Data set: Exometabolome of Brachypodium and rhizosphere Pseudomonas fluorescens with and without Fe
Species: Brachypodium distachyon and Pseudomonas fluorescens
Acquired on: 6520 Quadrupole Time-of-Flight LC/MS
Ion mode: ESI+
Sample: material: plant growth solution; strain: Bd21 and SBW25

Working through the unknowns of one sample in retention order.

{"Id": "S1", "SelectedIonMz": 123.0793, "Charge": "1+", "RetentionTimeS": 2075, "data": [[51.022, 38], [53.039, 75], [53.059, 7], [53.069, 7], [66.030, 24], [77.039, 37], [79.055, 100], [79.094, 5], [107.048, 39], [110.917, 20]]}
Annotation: Likely formula C8H10O ([M+H]+, ion C8H11O+).
Candidates for C8H10O [M+H]+, with the chance of each: 2-Ethylphenol, CCc1ccccc1O (0.11); 3,4-Xylenol, Cc1ccc(O)cc1C (0.03); 2,5-dimethylphenol, Cc1ccc(C)c(O)c1 (0.03); not listed (0.83)
Peaks: 51.022 = C4H3+ (loss of C4H8O); 53.039 = C4H5+ (loss of C4H6O); 77.039 = C6H5+ (loss of C2H6O); 79.055 = C6H7+ (loss of C2H4O); 107.048 = C7H7O+ (loss of CH4)

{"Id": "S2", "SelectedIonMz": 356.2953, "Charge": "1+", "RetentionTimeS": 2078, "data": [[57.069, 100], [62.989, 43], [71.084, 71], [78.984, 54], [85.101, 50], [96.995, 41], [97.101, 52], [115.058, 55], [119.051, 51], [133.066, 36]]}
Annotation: By mass alone: 97.101 C7H13+, 85.101 C6H13+, 71.084 C5H11+, 57.069 C4H9+.

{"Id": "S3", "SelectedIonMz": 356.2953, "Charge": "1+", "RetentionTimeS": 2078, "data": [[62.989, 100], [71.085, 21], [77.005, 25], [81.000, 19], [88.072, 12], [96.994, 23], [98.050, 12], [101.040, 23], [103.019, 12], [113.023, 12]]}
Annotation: Tentative formulas, best first: C21H42NOS+, score 0.52. The first would be C21H41NOS as [M+H]+. Under C21H42NOS+: assigned ions: 103.019 C4H7OS+, 101.040 C5H9S+, 77.005 C2H5OS+, 71.085 C5H11+, 62.989 CH3OS+.

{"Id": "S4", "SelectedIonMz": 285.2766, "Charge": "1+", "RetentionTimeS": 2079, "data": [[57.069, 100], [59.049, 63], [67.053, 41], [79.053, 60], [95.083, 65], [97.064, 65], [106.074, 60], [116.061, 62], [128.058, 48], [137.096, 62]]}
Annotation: Likely formula C18H36O2 ([M+H]+, ion C18H37O2+).

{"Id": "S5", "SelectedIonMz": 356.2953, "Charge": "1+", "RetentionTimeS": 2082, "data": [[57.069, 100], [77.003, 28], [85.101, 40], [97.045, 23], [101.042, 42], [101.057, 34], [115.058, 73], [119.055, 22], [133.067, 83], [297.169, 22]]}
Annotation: Tentative formulas, best first: C21H42NOS+, score 0.54. The first would be C21H41NOS as [M+H]+. Under C21H42NOS+: assigned ions: 133.067 C6H13OS+, 115.058 C6H11S+, 101.042 C5H9S+, 85.101 C6H13+, 57.069 C4H9+.

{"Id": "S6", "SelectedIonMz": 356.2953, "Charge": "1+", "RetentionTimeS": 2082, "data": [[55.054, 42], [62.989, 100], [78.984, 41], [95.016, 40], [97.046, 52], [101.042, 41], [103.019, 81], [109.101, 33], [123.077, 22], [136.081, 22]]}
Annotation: By mass alone: 109.101 C8H13+, 55.054 C4H7+.

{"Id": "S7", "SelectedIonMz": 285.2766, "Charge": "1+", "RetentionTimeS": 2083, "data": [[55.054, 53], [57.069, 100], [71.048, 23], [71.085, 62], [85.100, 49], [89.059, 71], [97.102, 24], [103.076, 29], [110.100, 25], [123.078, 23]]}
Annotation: Likely stearic acid, CCCCCCCCCCCCCCCCCC(=O)O or a close isomer (C18H36O2, [M+H]+). Likely class: Fatty Acyls.
Candidates for C18H36O2 [M+H]+, with the chance of each: stearic acid, CCCCCCCCCCCCCCCCCC(=O)O (0.49); ethyl hexadecanoate, CCCCCCCCCCCCCCCC(=O)OCC (0.06); not listed (0.45)
Peaks: 55.054 = C4H7+; 57.069 = C4H9+; 71.048 = C4H7O+; 71.085 = C5H11+; 85.100 = C6H13+

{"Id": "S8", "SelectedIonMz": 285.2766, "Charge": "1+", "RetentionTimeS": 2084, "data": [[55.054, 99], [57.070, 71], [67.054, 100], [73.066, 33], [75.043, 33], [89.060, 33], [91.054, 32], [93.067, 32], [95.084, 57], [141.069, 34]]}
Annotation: [M+H]+ of C18H36O2; a weak lead is stearic acid, CCCCCCCCCCCCCCCCCC(=O)O or something close to it.
Candidates for C18H36O2 [M+H]+, with the chance of each: stearic acid, CCCCCCCCCCCCCCCCCC(=O)O (0.56); not listed (0.44)
Peaks: 55.054 = C4H7+; 57.070 = C4H9+; 67.054 = C5H7+; 75.043 = C3H7O2+; 95.084 = C7H11+

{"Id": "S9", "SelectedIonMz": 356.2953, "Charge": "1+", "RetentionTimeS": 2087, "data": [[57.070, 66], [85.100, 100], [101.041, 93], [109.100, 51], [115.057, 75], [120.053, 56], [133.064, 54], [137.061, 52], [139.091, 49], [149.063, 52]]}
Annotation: By mass alone: 109.100 C8H13+, 85.100 C6H13+, 57.070 C4H9+. Tentative formulas, best first: C21H42NOS+, score 0.17.

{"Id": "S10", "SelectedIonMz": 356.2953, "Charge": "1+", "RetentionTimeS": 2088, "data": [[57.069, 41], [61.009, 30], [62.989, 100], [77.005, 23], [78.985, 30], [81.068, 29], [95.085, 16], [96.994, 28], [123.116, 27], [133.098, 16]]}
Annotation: By mass alone: 123.116 C9H15+, 95.085 C7H11+, 57.069 C4H9+.

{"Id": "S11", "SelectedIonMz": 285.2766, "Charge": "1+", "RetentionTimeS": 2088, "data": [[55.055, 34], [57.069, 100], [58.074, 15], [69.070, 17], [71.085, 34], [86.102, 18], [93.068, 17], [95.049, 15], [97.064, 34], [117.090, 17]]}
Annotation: Likely formula C18H36O2 ([M+H]+, ion C18H37O2+).
Candidates for C18H36O2 [M+H]+, with the chance of each: stearic acid, CCCCCCCCCCCCCCCCCC(=O)O (0.07); Palmityl acetate, CCCCCCCCCCCCCCCCOC(C)=O (0.06); ethyl hexadecanoate, CCCCCCCCCCCCCCCC(=O)OCC (0.04); not listed (0.83)
Peaks: 55.055 = C4H7+; 57.069 = C4H9+; 69.070 = C5H9+; 71.085 = C5H11+; 97.064 = C6H9O+; 117.090 = C6H13O2+

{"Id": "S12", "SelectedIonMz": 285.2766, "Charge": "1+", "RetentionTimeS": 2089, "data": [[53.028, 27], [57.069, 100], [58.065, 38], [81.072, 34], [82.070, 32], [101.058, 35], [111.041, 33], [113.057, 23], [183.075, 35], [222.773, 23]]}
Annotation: Likely formula C18H36O2 ([M+H]+, ion C18H37O2+). Much of the strong signal is not assigned to this ion.

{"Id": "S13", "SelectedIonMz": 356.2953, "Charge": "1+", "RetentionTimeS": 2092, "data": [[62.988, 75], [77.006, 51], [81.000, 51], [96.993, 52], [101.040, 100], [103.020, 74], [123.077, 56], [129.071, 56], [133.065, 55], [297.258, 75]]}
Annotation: Tentative formulas, best first: C21H42NOS+, score 0.52. The first would be C21H41NOS as [M+H]+. Under C21H42NOS+: assigned ions: 297.258 C19H37S+, 103.020 C4H7OS+, 101.040 C5H9S+, 77.006 C2H5OS+, 62.988 CH3OS+.

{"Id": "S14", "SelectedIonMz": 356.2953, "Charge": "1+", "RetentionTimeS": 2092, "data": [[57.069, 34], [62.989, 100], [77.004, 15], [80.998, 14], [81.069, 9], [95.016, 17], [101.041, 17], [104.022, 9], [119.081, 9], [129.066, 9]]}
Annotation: Tentative formulas, best first: C21H42NOS+, score 0.58. The first would be C21H41NOS as [M+H]+. Under C21H42NOS+: peaks explained: 101.041 C5H9S+, 81.069 C6H9+, 77.004 C2H5OS+, 62.989 CH3OS+, 57.069 C4H9+.

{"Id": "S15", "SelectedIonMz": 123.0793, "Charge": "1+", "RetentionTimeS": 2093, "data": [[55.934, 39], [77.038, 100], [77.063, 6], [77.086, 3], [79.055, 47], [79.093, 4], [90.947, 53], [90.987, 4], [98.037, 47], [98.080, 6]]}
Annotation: Likely formula C8H10O ([M+H]+, ion C8H11O+).

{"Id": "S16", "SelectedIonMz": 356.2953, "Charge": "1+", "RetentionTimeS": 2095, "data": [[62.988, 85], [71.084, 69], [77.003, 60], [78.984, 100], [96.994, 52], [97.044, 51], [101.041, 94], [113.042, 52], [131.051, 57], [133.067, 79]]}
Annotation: By mass alone: 71.084 C5H11+.

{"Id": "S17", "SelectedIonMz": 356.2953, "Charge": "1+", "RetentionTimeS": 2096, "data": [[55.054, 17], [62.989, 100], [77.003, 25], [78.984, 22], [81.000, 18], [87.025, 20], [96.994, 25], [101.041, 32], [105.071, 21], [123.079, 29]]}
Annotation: By mass alone: 55.054 C4H7+. Tentative formulas, best first: C21H42NOS+, score 0.42.

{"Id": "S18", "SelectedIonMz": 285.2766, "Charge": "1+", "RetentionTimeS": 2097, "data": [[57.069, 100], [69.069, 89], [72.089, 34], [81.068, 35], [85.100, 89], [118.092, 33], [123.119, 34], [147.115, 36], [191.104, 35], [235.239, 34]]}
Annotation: [M+H]+ of C18H36O2; a weak lead is stearic acid, CCCCCCCCCCCCCCCCCC(=O)O or something close to it. Much of the strong signal is not assigned to this ion.

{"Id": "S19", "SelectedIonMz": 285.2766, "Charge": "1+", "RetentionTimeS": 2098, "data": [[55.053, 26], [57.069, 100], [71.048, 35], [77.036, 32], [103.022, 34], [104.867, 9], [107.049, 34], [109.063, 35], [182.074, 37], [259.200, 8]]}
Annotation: Likely formula C18H36O2 ([M+H]+, ion C18H37O2+).

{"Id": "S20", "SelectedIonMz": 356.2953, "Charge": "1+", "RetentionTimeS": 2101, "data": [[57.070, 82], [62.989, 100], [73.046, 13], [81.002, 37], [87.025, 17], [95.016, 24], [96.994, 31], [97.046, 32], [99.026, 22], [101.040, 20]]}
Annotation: By mass alone: 57.070 C4H9+.

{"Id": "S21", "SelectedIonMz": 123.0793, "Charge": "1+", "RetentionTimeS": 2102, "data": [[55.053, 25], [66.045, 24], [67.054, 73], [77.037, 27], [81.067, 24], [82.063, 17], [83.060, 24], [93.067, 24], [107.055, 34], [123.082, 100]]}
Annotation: Neutral losses: C2H6O to 77.037. By mass alone: 83.060 C4H7N2+, 67.054 C5H7+, 55.053 C4H7+.

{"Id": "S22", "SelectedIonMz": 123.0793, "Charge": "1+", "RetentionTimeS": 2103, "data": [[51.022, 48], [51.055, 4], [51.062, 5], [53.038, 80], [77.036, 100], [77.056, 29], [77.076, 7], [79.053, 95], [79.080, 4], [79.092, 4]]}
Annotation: Likely formula C8H10O ([M+H]+, ion C8H11O+). A better scan would help confirm this.
Candidates for C8H10O [M+H]+, with the chance of each: 3,4-Xylenol, Cc1ccc(O)cc1C (0.10); dispiro[2.0.24.23]octan-7-one, O=C1CC2(CC2)C12CC2 (0.06); 1-(cyclobuten-1-yloxy)cyclobutene, C1=C(OC2=CCC2)CC1 (0.06); not listed (0.78)
Peaks: 51.022 = C4H3+ (loss of C4H8O); 53.038 = C4H5+ (loss of C4H6O); 79.053 = C6H7+ (loss of C2H4O)

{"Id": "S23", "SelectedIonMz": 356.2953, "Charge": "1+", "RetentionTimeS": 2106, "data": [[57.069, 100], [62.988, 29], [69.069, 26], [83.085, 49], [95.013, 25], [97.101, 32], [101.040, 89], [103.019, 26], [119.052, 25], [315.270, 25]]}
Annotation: By mass alone: 97.101 C7H13+, 83.085 C6H11+, 69.069 C5H9+, 57.069 C4H9+.

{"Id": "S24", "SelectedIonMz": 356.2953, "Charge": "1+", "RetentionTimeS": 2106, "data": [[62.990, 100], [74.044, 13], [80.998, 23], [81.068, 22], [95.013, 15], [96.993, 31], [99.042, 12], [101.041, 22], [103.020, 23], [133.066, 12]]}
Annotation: By mass alone: 95.013 C5H3O2+.

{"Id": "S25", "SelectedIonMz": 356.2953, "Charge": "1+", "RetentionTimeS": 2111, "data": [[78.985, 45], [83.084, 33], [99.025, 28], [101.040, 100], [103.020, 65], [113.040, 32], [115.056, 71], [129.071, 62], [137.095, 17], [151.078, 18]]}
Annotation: Tentative formulas, best first: C21H42NOS+, score 0.54. The first would be C21H41NOS as [M+H]+. Under C21H42NOS+: assigned ions: 137.095 C9H13O+, 115.056 C6H11S+, 113.040 C6H9S+, 103.020 C4H7OS+, 101.040 C5H9S+, 99.025 C5H7S+, 83.084 C6H11+.

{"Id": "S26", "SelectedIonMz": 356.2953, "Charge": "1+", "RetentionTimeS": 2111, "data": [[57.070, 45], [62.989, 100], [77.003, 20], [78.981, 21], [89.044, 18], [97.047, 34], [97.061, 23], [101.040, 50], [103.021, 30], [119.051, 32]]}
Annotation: By mass alone: 57.070 C4H9+.

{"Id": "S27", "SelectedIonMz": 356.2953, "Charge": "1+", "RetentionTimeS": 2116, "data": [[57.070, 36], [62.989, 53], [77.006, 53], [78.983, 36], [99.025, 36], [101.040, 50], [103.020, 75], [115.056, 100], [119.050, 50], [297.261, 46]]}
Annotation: Tentative formulas, best first: C21H42NOS+, score 0.62. The first would be C21H41NOS as [M+H]+. Under C21H42NOS+: main product ions: 119.050 C5H11OS+, 115.056 C6H11S+, 103.020 C4H7OS+, 101.040 C5H9S+, 99.025 C5H7S+, 77.006 C2H5OS+, 62.989 CH3OS+, 57.070 C4H9+.

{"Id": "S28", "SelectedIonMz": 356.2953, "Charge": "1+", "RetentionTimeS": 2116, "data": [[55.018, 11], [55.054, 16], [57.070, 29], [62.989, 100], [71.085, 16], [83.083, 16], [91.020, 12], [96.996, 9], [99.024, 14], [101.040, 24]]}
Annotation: Tentative formulas, best first: C21H42NOS+, score 0.58. The first would be C21H41NOS as [M+H]+. Under C21H42NOS+: main product ions: 99.024 C5H7S+, 91.020 C3H7OS+, 71.085 C5H11+, 62.989 CH3OS+, 57.070 C4H9+, 55.054 C4H7+, 55.018 C3H3O+.

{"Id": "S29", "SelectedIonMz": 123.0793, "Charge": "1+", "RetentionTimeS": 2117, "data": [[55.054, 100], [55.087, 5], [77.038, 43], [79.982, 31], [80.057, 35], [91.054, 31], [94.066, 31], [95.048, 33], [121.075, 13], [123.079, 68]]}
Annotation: Likely formula C8H10O ([M+H]+, ion C8H11O+).
Candidates for C8H10O [M+H]+, with the chance of each: 3,5-dimethyl-6-oxabicyclo[3.1.1]hepta-1,3-diene, CC1=CC2(C)CC(=C1)O2 (0.17); bicyclo[4.2.0]octa-2,4-dien-3-ol, OC1=CC2CCC2C=C1 (0.13); 1-ethynyl-2-methylcyclopent-2-en-1-ol, C#CC1(O)CCC=C1C (0.09); 2,5-dimethylphenol, Cc1ccc(C)c(O)c1 (0.05); not listed (0.56)
Peaks: 55.054 = C4H7+ (loss of C4H4O); 77.038 = C6H5+ (loss of C2H6O); 91.054 = C7H7+ (loss of CH4O); 95.048 = C6H7O+ (loss of C2H4)

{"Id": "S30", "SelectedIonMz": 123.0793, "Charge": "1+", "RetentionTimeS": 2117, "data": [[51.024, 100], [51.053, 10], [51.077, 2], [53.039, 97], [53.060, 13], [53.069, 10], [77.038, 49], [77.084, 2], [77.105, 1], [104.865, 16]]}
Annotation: Likely formula C8H10O ([M+H]+, ion C8H11O+). A better scan would help confirm this.
Candidates for C8H10O [M+H]+, with the chance of each: 2-Methylanisole, COc1ccccc1C (0.31); 4-Methylanisole, COc1ccc(C)cc1 (0.10); not listed (0.59)
Peaks: 53.039 = C4H5+ (loss of C4H6O); 77.038 = C6H5+ (loss of C2H6O)
